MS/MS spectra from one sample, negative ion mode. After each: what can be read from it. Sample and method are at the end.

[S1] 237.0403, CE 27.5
71.014	29	C3H3O2-
115.004	10	C4H3O4-
121.029	100	C7H5O2-
122.032	4
Call: [M-H]- of C11H10O6; best candidate, uncertain: 2-(benzoyloxy)butanedioic acid, O=C(O)CC(OC(=O)c1ccccc1)C(=O)O. Likely class: Benzene and substituted derivatives. Estimated probability 0.70.
Structure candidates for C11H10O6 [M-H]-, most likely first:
- 2-(benzoyloxy)butanedioic acid, O=C(O)CC(OC(=O)c1ccccc1)C(=O)O, p=0.70
- none of these, p=0.30

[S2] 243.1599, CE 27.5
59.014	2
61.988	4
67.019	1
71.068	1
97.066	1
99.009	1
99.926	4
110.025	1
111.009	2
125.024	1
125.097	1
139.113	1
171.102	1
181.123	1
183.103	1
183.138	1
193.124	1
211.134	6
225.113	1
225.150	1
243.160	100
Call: Neutral losses: H2O to 225.150, CH4O to 211.134. Fragments with one fitting formula: 139.113 C9H15O-, 125.097 C8H13O-, 99.009 C4H3O3-, 97.066 C6H9O-, 67.019 C4H3O-, 59.014 C2H3O2-.

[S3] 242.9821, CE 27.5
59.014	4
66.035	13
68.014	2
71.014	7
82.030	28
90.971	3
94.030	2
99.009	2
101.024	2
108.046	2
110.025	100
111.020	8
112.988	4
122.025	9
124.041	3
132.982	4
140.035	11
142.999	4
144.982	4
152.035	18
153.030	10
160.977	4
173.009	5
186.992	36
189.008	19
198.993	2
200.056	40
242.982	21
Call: Fragments with one fitting formula: 111.020 C4H3N2O2-, 110.025 C5H4NO2-, 71.014 C3H3O2-.

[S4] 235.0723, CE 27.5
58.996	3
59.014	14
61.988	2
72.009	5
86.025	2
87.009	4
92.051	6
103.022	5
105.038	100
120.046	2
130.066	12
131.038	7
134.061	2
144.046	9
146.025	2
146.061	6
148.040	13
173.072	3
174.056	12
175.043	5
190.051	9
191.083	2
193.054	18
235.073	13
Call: Tentative composition C11H11N2O4-. Some main peaks are unassigned, so the spectrum may be mixed.

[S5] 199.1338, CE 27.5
59.014	2	C2H3O2-
61.988	1
67.019	2	C4H3O-
71.014	1
71.050	1	C4H7O-
74.025	1
83.014	2	C4H3O2-
85.029	1
92.998	2
99.009	3	C4H3O3-
99.082	1
109.029	1
111.008	4
113.025	3	C5H5O3- (loss of C6H14)
121.102	1
127.003	2
127.040	2	C6H7O3- (loss of C5H12)
136.988	1
137.097	2	C9H13O- (loss of C2H6O2)
153.128	2	C10H17O- (loss of CH2O2)
155.090	35
155.108	10	C9H15O2- (loss of C2H4O)
163.113	1
164.836	1
165.092	5	C10H13O2- (loss of CH6O)
169.123	7	C10H17O2- (loss of CH2O)
181.123	18	C11H17O2- (loss of H2O)
199.134	100	C11H19O3- precursor
Call: Composition C11H19O3-; not identified further. Estimated probability 0.96.

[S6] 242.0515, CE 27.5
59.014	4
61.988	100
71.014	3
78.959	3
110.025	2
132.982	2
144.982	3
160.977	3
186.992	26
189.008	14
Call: Neutral losses: C6H12O6 to 61.988. Formula candidates: C6H12NO9-, score 0.71.

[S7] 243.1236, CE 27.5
59.014	6	C2H3O2-
71.014	5	C3H3O2-
71.050	3	C4H7O-
73.029	6	C3H5O2-
97.029	5	C5H5O2-
99.009	20	C4H3O3-
115.004	2
125.097	5	C8H13O-
127.077	5	C7H11O2-
139.113	2
142.027	2
163.113	8	C11H15O- (loss of CH4O4)
181.123	25	C11H17O2- (loss of CH2O3)
183.103	4	C10H15O3- (loss of C2H4O2)
197.118	2
199.134	19	C11H19O3- (loss of CO2)
200.137	2
207.102	40	C12H15O3- (loss of 2 H2O)
208.105	3
225.113	79	C12H17O4- (loss of H2O)
226.116	3
243.123	100	C12H19O5- precursor
Call: [M-H]- of C12H20O5; best candidate, uncertain: 4-Oxododecanedioic acid, O=C(O)CCCCCCCC(=O)CCC(=O)O. Estimated probability 0.69.
Structure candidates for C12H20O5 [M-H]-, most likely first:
- 4-Oxododecanedioic acid, O=C(O)CCCCCCCC(=O)CCC(=O)O, p=0.69
- 2,3,5,5-tetramethyl-4-oxooctanedioic acid, CC(C(=O)O)C(C)C(=O)C(C)(C)CCC(=O)O, p=0.04
- none of these, p=0.27

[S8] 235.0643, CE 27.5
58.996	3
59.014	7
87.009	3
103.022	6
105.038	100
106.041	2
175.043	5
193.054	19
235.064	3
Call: Neutral losses: C2H2O to 193.054. Formula candidates: C9H15O5S-, score 0.61. Top candidate: [M-H]- of C9H16O5S. Assuming C9H15O5S-: peaks explained: 193.054 C7H13O4S-, 175.043 C7H11O3S-, 105.038 C4H9OS-, 103.022 C4H7OS-, 59.014 C2H3O2-.

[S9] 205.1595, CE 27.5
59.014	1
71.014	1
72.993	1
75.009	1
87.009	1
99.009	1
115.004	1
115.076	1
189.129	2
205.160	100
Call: C14H21O-; most likely C14H22O as [M-H]-. No structure assigned.

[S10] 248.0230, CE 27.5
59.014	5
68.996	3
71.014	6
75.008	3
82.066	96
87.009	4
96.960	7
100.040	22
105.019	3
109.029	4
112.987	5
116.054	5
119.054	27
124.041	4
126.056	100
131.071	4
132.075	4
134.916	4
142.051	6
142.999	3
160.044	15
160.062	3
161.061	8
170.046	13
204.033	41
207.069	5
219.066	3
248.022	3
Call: Neutral losses: CO2 to 204.033. Fragments with one fitting formula: 126.056 C6H8NO2-, 100.040 C4H6NO2-, 82.066 C5H8N-, 71.014 C3H3O2-, 59.014 C2H3O2-.

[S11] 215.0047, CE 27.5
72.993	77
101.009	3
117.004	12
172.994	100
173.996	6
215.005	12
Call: Neutral losses: C2H2O to 172.994.

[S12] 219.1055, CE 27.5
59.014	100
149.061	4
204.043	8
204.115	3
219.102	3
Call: Fragments with one fitting formula: 59.014 C2H3O2-. Formula candidates: C10H19O3S-, score 0.27.

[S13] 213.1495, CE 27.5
59.014	5	C2H3O2-
108.022	1
153.056	1
183.139	25	C11H19O2- (loss of CH2O)
184.142	1
195.139	21	C12H19O2- (loss of H2O)
196.142	1
213.149	100	C12H21O3- precursor
Call: C12H21O3-; most likely C12H22O3 as [M-H]-. No structure assigned. Estimated probability 0.99.

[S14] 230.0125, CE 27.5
59.014	3
72.993	10	C2HO3-
73.012	7	C3H5S-
80.051	3
82.030	8	C4H4NO-
87.009	2
96.045	29	C5H6NO-
98.991	4	C4H3OS-
108.045	31	C6H6NO-
114.002	88	C4H4NOS-
127.076	3
132.982	4
142.033	100	C6H8NOS- (loss of C2O4)
143.036	2
186.023	40	C7H8NO3S- (loss of CO2)
188.972	13
189.077	2
230.013	93	C8H8NO5S- precursor
Call: [M-H]- of C8H9NO5S; best candidate, uncertain: O=C(O)C1CSC2(C(=O)O)CCC(=O)N12. Likely class: Carboxylic acids and derivatives. Estimated probability 0.53.
Structure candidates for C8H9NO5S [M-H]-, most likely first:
- O=C(O)C1CSC2(C(=O)O)CCC(=O)N12, p=0.53
- none of these, p=0.47

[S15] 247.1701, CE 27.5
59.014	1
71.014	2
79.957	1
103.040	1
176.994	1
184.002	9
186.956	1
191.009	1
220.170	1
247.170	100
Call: Fragments with one fitting formula: 71.014 C3H3O2-, 59.014 C2H3O2-.

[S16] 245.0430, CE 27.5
59.014	28	C2H3O2-
71.014	54	C3H3O2-
72.993	14	C2HO3-
73.030	7	C3H5O2-
78.959	96	O3P-
85.029	9	C4H5O2-
87.009	11	C3H3O3-
89.024	14	C3H5O3-
96.970	9	H2O4P-
97.030	7	C5H5O2-
99.009	14	C4H3O3-
101.024	43	C4H5O3-
112.988	14	C4HO4-
113.024	13	C5H5O3-
115.004	19	C4H3O4-
116.072	22
119.035	27	C4H7O4-
128.035	16
129.019	11	C5H5O4-
129.056	83	C6H9O3-
130.088	8
145.015	10	C5H5O5-
152.996	77	C3H6O5P- (loss of C3H8O3)
171.006	33	C3H8O6P- (loss of C3H6O2)
172.977	9
202.951	9
209.066	13
245.044	100	C6H14O8P- precursor
Call: Tentative composition C6H14O8P-. The call may need more than this one scan. Estimated probability 0.51.

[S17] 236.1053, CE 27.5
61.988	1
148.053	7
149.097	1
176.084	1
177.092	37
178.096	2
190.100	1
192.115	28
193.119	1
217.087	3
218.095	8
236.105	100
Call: Neutral losses: H2O to 218.095, CO2 to 192.115.

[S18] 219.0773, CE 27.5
59.014	6	C2H3O2-
61.988	3
71.050	4	C4H7O-
72.009	12	C2H2NO2-
74.025	33	C2H4NO2-
75.009	3
85.066	3
86.025	6	C3H4NO2-
99.082	8
118.066	5	C8H8N-
127.077	6
129.056	12
129.092	3
130.066	3
131.037	3
132.045	99	C8H6NO- (loss of C3H5NO2)
133.049	3
144.045	67	C9H6NO- (loss of C2H5NO2)
145.048	2
157.077	31	C10H9N2- (loss of CH2O3)
158.061	9	C10H8NO- (loss of CH3NO2)
159.066	8
175.088	24	C10H11N2O- (loss of CO2)
201.065	7
204.043	8
219.077	100	C11H11N2O3- precursor
Call: [M-H]- of C11H12N2O3; best candidate, uncertain: Oxindolylalanine, NC(CC1C(=O)Nc2ccccc21)C(=O)O. Likely class: Indoles and derivatives. Estimated probability 0.56.
Structure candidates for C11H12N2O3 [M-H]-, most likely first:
- Oxindolylalanine, NC(CC1C(=O)Nc2ccccc21)C(=O)O, p=0.56
- 2-amino-3-(3-hydroxyindol-3-yl)propanoic acid, NC(CC1(O)C=Nc2ccccc21)C(=O)O, p=0.04
- O=C(O)C1CC2c3ccccc3NOC2N1, p=0.03
- none of these, p=0.37

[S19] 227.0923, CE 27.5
57.034	4	C3H5O-
59.014	31	C2H3O2-
69.035	9	C4H5O-
71.014	5	C3H3O2-
71.050	2
73.030	2
80.026	2
83.050	8	C5H7O-
84.022	4
111.081	2
137.097	5	C9H13O- (loss of C2H2O4)
139.113	96	C9H15O- (loss of C2O4)
140.117	2
155.108	11	C9H15O2- (loss of C2O3)
163.113	7
165.128	5
183.103	58	C10H15O3- (loss of CO2)
183.138	3
184.106	2
191.108	2
209.118	100
210.121	4
227.093	9	C11H15O5- precursor
Call: C11H15O5-; most likely C11H16O5 as [M-H]-. No structure assigned. Estimated probability 0.94.

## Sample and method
Source given for the study: Solanum nigrum
Acquired on: Q Exactive
Data set: Reference metabolome of Solanum nigrum, several tissues, redundant spectra removed
